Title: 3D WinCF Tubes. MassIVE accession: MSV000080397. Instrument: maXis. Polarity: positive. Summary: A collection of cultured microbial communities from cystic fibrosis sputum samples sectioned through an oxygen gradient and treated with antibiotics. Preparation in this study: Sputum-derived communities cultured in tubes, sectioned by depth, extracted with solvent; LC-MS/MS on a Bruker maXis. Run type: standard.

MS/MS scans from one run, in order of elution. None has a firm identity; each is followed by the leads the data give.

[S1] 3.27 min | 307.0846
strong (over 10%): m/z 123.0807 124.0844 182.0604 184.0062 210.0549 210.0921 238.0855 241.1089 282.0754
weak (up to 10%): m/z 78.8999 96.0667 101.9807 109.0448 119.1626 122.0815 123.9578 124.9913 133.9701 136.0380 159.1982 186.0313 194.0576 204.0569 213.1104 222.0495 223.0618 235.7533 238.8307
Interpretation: Formula candidates: C15H16ClN2O3+, score 0.10. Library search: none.

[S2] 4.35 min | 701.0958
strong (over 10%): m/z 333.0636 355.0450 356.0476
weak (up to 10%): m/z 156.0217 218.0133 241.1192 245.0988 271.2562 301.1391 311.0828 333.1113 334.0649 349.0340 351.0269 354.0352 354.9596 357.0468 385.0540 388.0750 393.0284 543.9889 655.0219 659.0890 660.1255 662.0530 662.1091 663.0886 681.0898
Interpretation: Formula candidates: C29H26NaO19+, score 0.19. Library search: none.

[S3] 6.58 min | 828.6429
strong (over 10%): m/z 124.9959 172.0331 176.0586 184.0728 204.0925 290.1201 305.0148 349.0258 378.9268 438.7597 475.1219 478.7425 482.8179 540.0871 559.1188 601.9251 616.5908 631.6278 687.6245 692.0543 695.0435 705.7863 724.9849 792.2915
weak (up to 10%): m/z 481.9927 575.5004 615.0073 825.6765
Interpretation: Tentative composition C47H91NO8P+.

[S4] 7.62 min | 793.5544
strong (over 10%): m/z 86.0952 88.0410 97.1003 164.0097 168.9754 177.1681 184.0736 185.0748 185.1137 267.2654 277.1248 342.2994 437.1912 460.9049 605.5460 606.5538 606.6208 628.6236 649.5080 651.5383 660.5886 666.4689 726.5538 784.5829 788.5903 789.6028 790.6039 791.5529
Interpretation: By mass alone: 97.1003 C7H13+, 86.0952 C5H12N+. No confident formula. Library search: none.

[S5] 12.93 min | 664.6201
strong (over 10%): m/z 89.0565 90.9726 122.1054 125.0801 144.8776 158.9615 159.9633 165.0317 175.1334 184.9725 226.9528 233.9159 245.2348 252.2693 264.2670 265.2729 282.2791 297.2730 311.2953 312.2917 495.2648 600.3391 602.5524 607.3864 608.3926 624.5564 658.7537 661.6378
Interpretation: Formula candidates: C42H82NO4+, score 0.19. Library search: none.
